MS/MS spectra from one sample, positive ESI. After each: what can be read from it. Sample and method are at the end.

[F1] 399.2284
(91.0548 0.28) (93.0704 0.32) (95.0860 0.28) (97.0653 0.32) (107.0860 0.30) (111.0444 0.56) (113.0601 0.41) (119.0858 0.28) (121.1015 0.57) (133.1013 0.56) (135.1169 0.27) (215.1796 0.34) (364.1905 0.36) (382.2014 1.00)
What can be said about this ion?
Ranked ion formulas (unconfirmed): C23H31N2O4+ 0.90. If right, neutral C23H30N2O4, [M+H]+. Assuming C23H31N2O4+: fragments: 382.2014 C23H28NO4+, 364.1905 C23H26NO3+, 215.1796 C16H23+, 135.1169 C10H15+, 133.1013 C10H13+, 121.1015 C9H13+, 119.0858 C9H11+, 113.0601 C6H9O2+, 111.0444 C6H7O2+, 107.0860 C8H11+, 97.0653 C6H9O+, 95.0860 C7H11+, 93.0704 C7H9+, 91.0548 C7H7+. tR 7.0 min.

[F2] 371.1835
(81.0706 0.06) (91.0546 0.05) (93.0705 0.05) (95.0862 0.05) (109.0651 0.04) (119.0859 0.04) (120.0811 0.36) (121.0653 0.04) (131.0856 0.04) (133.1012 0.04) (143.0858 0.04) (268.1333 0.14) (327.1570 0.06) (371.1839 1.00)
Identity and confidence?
By mass alone: 143.0858 C11H11+, 133.1012 C10H13+, 131.0856 C10H11+, 121.0653 C8H9O+, 119.0859 C9H11+, 109.0651 C7H9O+, 95.0862 C7H11+, 93.0705 C7H9+, 91.0546 C7H7+, 81.0706 C6H9+. tR 7.0 min.

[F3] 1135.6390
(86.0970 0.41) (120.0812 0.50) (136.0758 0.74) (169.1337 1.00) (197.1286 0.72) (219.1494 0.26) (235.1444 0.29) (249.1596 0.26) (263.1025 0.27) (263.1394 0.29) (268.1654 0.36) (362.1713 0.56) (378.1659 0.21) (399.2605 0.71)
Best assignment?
By mass alone: 169.1337 C9H17N2O+, 136.0758 C8H10NO+, 86.0970 C5H12N+. Possible markers: 136.0758 (tyrosine immonium), 86.0970 (leucine or isoleucine immonium). tR 7.0 min.

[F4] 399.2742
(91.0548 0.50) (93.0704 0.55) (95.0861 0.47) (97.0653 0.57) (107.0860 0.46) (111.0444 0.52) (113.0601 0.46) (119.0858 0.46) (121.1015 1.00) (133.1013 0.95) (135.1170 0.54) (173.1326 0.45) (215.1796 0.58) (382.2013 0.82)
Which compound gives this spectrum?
C22H39O6+; most likely C22H38O6 as [M+H]+. No structure assigned. tR 6.9 min.
Annotated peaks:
  m/z 215.1796 C16H23+ loss of C6H16O6
  m/z 173.1326 C13H17+
  m/z 135.1170 C10H15+
  m/z 133.1013 C10H13+
  m/z 121.1015 C9H13+
  m/z 119.0858 C9H11+
  m/z 113.0601 C6H9O2+
  m/z 111.0444 C6H7O2+
  m/z 107.0860 C8H11+
  m/z 97.0653 C6H9O+
  m/z 95.0861 C7H11+
  m/z 93.0704 C7H9+
  m/z 91.0548 C7H7+

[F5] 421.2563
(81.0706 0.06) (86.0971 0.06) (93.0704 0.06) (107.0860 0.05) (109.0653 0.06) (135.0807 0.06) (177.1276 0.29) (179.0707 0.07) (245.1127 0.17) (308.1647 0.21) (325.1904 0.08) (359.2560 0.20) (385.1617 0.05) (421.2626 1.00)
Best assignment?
By mass alone: 135.0807 C9H11O+, 109.0653 C7H9O+, 107.0860 C8H11+, 93.0704 C7H9+, 86.0971 C5H12N+, 81.0706 C6H9+. Possible markers: 86.0971 (leucine or isoleucine immonium). tR 6.9 min.

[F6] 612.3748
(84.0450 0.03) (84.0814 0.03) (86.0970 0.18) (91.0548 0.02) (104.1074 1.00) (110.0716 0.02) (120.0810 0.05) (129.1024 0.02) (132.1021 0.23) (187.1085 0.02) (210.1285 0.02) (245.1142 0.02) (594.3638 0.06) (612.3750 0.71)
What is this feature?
By mass alone: 132.1021 C6H14NO2+, 104.1074 C5H14NO+, 86.0970 C5H12N+. Possible markers: 104.1074 (choline), 86.0970 (leucine or isoleucine immonium). tR 6.9 min.

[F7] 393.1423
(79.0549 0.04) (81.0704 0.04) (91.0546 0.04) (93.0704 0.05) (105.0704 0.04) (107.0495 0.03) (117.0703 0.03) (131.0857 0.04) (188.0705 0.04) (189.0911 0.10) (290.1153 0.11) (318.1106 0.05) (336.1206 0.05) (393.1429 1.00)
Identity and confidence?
Ion formula probably C20H22N2NaO5+. Another ion of the same compound would help confirm this. tR 6.9 min.
Annotated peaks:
  m/z 393.1429 precursor
  m/z 336.1206 C18H19NNaO4+ loss of C2H3NO
  m/z 318.1106 C18H17NNaO3+ loss of C2H5NO2
  m/z 290.1153 C17H17NNaO2+ loss of C3H5NO3
  m/z 189.0911 C12H13O2+
  m/z 188.0705 C11H10NO2+
  m/z 131.0857 C10H11+
  m/z 117.0703 C9H9+
  m/z 107.0495 C7H7O+
  m/z 105.0704 C8H9+
  m/z 93.0704 C7H9+
  m/z 91.0546 C7H7+
  m/z 81.0704 C6H9+
  m/z 79.0549 C6H7+

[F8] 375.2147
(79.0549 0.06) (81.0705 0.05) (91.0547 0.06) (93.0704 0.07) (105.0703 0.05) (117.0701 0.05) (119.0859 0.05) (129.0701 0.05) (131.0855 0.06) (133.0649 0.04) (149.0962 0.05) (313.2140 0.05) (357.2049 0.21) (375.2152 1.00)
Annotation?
C20H32NaO5+; most likely C20H32O5 as [M+Na]+. No structure assigned. This scan alone may not settle the call. tR 7.1 min.
Possible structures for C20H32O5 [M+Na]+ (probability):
  30% Prostaglandin E2, CCCCCC(O)C=CC1C(O)CC(=O)C1CC=CCCCC(=O)O
  20% PGI2, CCCCCC(O)C=CC1C(O)CC2OC(=CCCCC(=O)O)CC21
  6% CCC=CCC=CCC1C(O)CC(O)C1C=CC(O)CCCC(=O)O
  5% 8-epi-8-F3t-IsoP, CCC=CCC1C(O)CC(O)C1C=CC(O)CC=CCCCC(=O)O
  39% none of these
Annotated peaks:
  m/z 375.2152 precursor
  m/z 357.2049 C20H30NaO4+ loss of H2O
  m/z 313.2140 C19H30NaO2+ loss of CH2O3
  m/z 149.0962 C10H13O+
  m/z 133.0649 C9H9O+
  m/z 131.0855 C10H11+
  m/z 129.0701 C10H9+
  m/z 119.0859 C9H11+
  m/z 117.0701 C9H9+
  m/z 105.0703 C8H9+
  m/z 93.0704 C7H9+
  m/z 91.0547 C7H7+
  m/z 81.0705 C6H9+
  m/z 79.0549 C6H7+

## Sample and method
Species named by the depositors: Lingulodinium
Mass spectrometer: Q Exactive
Sample: material: seawater dissolved organic matter (PPL extracted); setting: coastal pier, red tide bloom; method: positive mode
Data set: Environmental Metabolomics from Red Tide, Spring 2020 at Scripps Pier (San Diego, Southern California), TOM + SSA
Repository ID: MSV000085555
